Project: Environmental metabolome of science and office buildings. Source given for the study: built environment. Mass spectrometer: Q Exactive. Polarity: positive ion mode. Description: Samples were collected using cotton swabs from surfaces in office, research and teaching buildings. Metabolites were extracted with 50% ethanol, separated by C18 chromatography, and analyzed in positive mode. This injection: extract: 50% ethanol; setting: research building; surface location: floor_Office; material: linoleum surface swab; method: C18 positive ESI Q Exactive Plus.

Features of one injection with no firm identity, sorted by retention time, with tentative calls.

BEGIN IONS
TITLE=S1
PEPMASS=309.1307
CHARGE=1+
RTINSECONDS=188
59.049 26 C3H7O+
71.049 16 C4H7O+
81.070 17 C6H9+
85.065 23 C5H9O+
95.049 18 C6H7O+
95.085 16 C7H11+
99.044 35 C5H7O2+
107.085 21 C8H11+
109.065 20 C7H9O+
111.080 18 C7H11O+
121.101 18 C9H13+
123.081 22 C8H11O+
125.096 18 C8H13O+
136.062 25
137.096 16 C9H13O+
146.982 45
149.096 21 C10H13O+
163.112 17 C11H15O+
167.069 19 C9H11O3+
191.008 30
205.122 23 C13H17O2+
209.018 45
247.071 38
251.125 63 C12H20NaO4+ loss of C2H2O2
290.144 18
291.157 51
291.195 26
309.130 999 C14H22NaO6+ (precursor)
END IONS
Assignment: C14H22NaO6+; most likely C14H22O6 as [M+Na]+. No structure assigned. Confidence 0.76.

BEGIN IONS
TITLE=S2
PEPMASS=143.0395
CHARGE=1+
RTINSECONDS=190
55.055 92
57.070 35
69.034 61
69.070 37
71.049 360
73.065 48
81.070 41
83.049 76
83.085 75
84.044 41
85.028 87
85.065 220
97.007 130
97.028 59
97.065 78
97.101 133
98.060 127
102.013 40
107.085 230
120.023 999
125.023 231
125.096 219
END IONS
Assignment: Fragments with one fitting formula: 98.060 C5H8NO+, 97.065 C6H9O+, 83.049 C5H7O+, 71.049 C4H7O+, 69.034 C4H5O+.

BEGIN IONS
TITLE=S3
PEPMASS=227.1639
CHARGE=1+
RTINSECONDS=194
69.033 66 C4H5O+
71.049 267 C4H7O+
81.070 72 C6H9+
85.065 69 C5H9O+
93.070 114 C7H9+
95.085 86 C7H11+
97.065 60 C6H9O+
99.044 189 C5H7O2+
99.080 226 C6H11O+
100.112 170
107.085 115 C8H11+
109.101 999 C8H13+
121.101 122 C9H13+
123.080 334 C8H11O+
123.116 68 C9H15+
125.096 143 C8H13O+
127.075 145 C7H11O2+
127.111 436 C8H15O+
133.101 135 C10H13+ loss of C3H10O3
135.080 57
137.096 63 C9H13O+ loss of C4H10O2
149.132 152 C11H17+ loss of C2H6O3
151.111 643 C10H15O+ loss of C3H8O2
167.143 87 C11H19O+ loss of C2H4O2
169.122 167 C10H17O2+ loss of C3H6O
173.132 137 C13H17+ loss of 3 H2O
191.143 232 C13H19O+ loss of 2 H2O
209.153 459 C13H21O2+ loss of H2O
END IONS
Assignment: C13H23O3+; most likely C13H22O3 as [M+H]+. No structure assigned. Confidence 0.90.
Structure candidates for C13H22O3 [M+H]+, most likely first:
17% 6,6-dimethyl-2,5,10-undecanetrione, CC(=O)CCCC(C)(C)C(=O)CCC(C)=O
83% none of these

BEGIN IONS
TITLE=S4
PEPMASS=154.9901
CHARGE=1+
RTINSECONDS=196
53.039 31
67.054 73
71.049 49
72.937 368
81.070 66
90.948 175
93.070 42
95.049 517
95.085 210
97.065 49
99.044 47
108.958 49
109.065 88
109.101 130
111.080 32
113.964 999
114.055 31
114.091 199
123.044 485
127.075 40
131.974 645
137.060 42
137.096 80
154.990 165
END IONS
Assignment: Likely iron adduct ion: FeC4H7N2O+. Confidence 0.89.

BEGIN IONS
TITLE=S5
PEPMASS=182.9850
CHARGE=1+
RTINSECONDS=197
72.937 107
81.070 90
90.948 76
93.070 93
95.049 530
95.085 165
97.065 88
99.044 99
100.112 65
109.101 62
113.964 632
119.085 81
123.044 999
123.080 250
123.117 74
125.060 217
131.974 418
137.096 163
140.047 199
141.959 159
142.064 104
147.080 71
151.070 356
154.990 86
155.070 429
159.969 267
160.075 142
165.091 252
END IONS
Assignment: Likely iron adduct ion: FeC5H7N2O2+. A better scan would help confirm this. Confidence 0.86.

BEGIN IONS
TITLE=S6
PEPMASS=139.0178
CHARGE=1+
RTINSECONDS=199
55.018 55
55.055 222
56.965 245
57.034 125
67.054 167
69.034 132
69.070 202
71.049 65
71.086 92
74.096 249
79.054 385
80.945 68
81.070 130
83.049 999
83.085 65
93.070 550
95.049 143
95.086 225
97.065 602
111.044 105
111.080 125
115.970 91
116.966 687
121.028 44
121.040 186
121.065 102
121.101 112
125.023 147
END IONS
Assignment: Fragments with one fitting formula: 57.034 C3H5O+, 55.055 C4H7+.

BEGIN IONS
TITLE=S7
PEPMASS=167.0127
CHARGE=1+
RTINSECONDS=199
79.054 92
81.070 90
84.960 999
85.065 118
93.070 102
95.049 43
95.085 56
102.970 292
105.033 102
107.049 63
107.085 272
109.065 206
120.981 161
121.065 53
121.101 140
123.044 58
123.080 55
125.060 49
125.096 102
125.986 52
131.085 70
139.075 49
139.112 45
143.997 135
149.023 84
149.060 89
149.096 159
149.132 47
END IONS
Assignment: Likely calcium adduct ion: CaC5H7N2O2+. Confidence 0.54.

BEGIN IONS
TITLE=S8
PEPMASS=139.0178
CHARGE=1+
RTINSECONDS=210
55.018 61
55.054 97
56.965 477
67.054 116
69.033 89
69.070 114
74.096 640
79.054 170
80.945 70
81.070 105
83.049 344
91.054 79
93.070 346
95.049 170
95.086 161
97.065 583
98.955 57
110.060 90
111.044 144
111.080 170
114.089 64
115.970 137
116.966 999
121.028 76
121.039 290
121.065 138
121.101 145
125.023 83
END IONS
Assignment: Fragments with one fitting formula: 55.054 C4H7+.

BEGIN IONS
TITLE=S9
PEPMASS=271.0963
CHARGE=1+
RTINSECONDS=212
71.049 35 C4H7O+
91.054 66 C7H7+
95.049 27 C6H7O+
99.044 194 C5H7O2+
119.049 107 C8H7O+
121.065 34 C8H9O+
137.060 53 C8H9O2+
141.070 27 C11H9+
149.060 31 C9H9O2+
153.070 85 C12H9+
155.085 77 C12H11+
165.070 290 C13H9+
181.065 60 C13H9O+ loss of C3H6O3
182.072 31
183.080 368 C13H11O+ loss of C3H4O3
184.084 28
193.064 130 C14H9O+ loss of C2H6O3
207.044 38
210.067 31
211.075 420 C14H11O2+ loss of C2H4O2
212.081 66
221.059 149 C15H9O2+ loss of CH6O2
225.091 34 C15H13O2+ loss of CH2O2
228.078 47 C14H12O3+•
239.070 90 C15H11O3+ loss of CH4O
242.094 48 C15H14O3+•
243.101 53 C15H15O3+ loss of CO
271.096 999 C16H15O4+ (precursor)
END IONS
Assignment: Tentatively COc1cc(C=Cc2ccc(O)c(C=O)c2)ccc1O or a related isomer (C16H14O4, [M+H]+). Likely class: Stilbenes. Confidence 0.51.
Structure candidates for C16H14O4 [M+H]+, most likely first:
12% COc1cc(C=Cc2ccc(O)c(C=O)c2)ccc1O
5% COc1cc(C=Cc2ccc(O)cc2)cc(C=O)c1O (in silico)
83% none of these

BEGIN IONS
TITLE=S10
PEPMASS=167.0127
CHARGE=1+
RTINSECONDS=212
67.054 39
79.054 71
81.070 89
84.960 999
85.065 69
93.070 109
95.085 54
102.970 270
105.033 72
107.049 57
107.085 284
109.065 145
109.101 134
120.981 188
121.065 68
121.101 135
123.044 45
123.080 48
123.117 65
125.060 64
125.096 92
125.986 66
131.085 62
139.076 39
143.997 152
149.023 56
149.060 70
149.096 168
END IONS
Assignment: Likely calcium adduct ion: CaC5H7N2O2+. Confidence 0.54.

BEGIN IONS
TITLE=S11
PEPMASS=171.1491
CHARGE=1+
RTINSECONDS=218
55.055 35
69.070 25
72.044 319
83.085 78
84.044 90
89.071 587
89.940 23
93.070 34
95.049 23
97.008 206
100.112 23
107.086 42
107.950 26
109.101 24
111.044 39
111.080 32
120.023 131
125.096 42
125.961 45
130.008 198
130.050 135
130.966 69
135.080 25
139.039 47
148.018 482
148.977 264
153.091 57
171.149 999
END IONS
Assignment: C9H19N2O+; most likely C9H18N2O as [M+H]+. No structure assigned.

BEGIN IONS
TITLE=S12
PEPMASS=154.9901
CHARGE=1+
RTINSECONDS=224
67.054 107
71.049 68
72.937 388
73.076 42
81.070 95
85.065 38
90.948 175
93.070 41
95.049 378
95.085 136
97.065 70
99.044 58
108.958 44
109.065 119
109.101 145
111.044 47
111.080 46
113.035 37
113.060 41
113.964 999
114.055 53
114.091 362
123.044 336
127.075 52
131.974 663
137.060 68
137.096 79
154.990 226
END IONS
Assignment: Likely iron adduct ion: FeC4H7N2O+. Confidence 0.89.

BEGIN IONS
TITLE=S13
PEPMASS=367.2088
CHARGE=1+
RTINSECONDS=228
123.041 23
167.068 35 C7H12NaO3+
233.114 38 C12H18NaO3+
251.125 728 C12H20NaO4+
252.128 59
265.140 31 C13H22NaO4+
291.156 63 C15H24NaO4+ loss of C3H8O2
293.135 89 C14H22NaO5+ loss of C4H10O
309.167 180 C15H26NaO5+ loss of C3H6O
349.199 89 C18H30NaO5+ loss of H2O
367.209 999 C18H32NaO6+ (precursor)
END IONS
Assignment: C18H32NaO6+; most likely C18H32O6 as [M+Na]+. No structure assigned. Confidence 0.88.

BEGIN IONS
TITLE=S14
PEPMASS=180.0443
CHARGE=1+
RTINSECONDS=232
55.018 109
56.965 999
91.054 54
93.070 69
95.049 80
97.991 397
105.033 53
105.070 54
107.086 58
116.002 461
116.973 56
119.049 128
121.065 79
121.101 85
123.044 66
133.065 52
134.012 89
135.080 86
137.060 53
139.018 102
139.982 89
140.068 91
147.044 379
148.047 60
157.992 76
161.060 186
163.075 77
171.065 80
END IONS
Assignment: Fragments with one fitting formula: 105.070 C8H9+, 55.018 C3H3O+.

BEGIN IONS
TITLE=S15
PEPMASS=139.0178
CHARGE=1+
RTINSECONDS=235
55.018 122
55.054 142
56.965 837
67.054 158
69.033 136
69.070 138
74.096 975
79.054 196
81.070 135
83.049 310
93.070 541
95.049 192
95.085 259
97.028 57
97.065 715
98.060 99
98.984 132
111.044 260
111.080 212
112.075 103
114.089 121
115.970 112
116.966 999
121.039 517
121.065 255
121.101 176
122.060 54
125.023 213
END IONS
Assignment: Fragments with one fitting formula: 55.054 C4H7+.

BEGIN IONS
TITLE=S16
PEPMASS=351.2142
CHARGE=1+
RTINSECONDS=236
81.070 8 C6H9+
85.065 8 C5H9O+
93.070 10 C7H9+
95.085 11 C7H11+
99.044 23 C5H7O2+
101.060 12 C5H9O2+
107.085 8 C8H11+
109.065 13 C7H9O+
111.080 11 C7H11O+
114.091 22
123.080 13 C8H11O+
125.096 11 C8H13O+
135.080 11 C9H11O+
149.096 11 C10H13O+
153.091 12 C9H13O2+
165.090 10
167.107 11 C10H15O2+
183.102 13 C10H15O3+
195.102 13 C11H15O3+
209.117 8 C12H17O3+
235.094 14 C11H16NaO4+
251.125 26 C12H20NaO4+
263.161 14 C14H24NaO3+ loss of C4H8O2
293.172 31 C15H26NaO4+ loss of C3H6O
315.194 14
333.167 13
333.204 44 C18H30NaO4+ loss of H2O
351.214 999 C18H32NaO5+ (precursor)
END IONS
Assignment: C18H32NaO5+; most likely C18H32O5 as [M+Na]+. No structure assigned. A better scan would help confirm this. Confidence 0.91.

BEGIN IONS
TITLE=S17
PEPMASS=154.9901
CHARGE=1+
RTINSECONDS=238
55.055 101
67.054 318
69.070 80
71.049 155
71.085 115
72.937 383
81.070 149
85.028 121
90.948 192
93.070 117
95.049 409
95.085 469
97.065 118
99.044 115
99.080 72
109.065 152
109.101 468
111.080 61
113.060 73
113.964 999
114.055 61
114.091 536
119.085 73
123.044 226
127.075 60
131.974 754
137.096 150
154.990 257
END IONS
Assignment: Likely iron adduct ion: FeC4H7N2O+. A better scan would help confirm this. Confidence 0.93.

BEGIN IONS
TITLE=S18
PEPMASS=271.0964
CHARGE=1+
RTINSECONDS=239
81.070 26 C6H9+
91.054 71 C7H7+
95.049 29 C6H7O+
95.085 27
111.044 50 C6H7O2+
119.049 104 C8H7O+
121.065 38 C8H9O+
137.060 47 C8H9O2+
141.070 26 C11H9+
153.070 88 C12H9+
155.085 76 C12H11+
165.070 287 C13H9+
166.073 28
181.065 68 C13H9O+ loss of C3H6O3
182.073 25
183.080 354 C13H11O+ loss of C3H4O3
193.064 125 C14H9O+ loss of C2H6O3
207.044 40
210.067 27
211.075 419 C14H11O2+ loss of C2H4O2
212.081 59
221.060 137 C15H9O2+ loss of CH6O2
225.091 31 C15H13O2+ loss of CH2O2
228.078 55 C14H12O3+•
239.070 89 C15H11O3+ loss of CH4O
242.094 53 C15H14O3+•
243.101 49 C15H15O3+ loss of CO
271.096 999 C16H15O4+ (precursor)
END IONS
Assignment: Tentatively COc1cc(C=Cc2ccc(O)c(C=O)c2)ccc1O or a related isomer (C16H14O4, [M+H]+). Likely class: Stilbenes. Confidence 0.51.
Structure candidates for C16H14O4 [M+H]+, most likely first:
12% COc1cc(C=Cc2ccc(O)c(C=O)c2)ccc1O
5% COc1cc(C=Cc2ccc(O)cc2)cc(C=O)c1O (in silico)
83% none of these

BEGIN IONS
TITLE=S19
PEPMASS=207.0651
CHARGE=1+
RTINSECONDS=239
84.960 316
91.054 48 C7H7+
102.970 83
119.049 133 C8H7O+ loss of C3H4O3
120.981 42
121.065 31 C8H9O+ loss of C3H2O3
123.044 27 C7H7O2+ loss of C4H4O2
123.080 35 C8H11O+ loss of C3O3
125.986 59
133.065 23 C9H9O+ loss of C2H2O3
136.052 45 C8H8O2+•
143.997 188
147.044 180 C9H7O2+ loss of C2H4O2
147.116 24
149.059 39 C9H9O2+ loss of C2H2O2
149.096 57
151.075 105 C9H11O2+ loss of C2O2
161.096 24
162.007 31
164.047 167 C9H8O3+•
167.013 48
177.054 23 C10H9O3+ loss of CH2O
179.070 253 C10H11O3+ loss of CO
184.969 33
189.091 22
189.127 26
192.041 87 C10H8O4+•
207.065 999 C11H11O4+ (precursor)
END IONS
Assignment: Best ion formula, uncertain: C11H11O4+. Confidence 0.81.
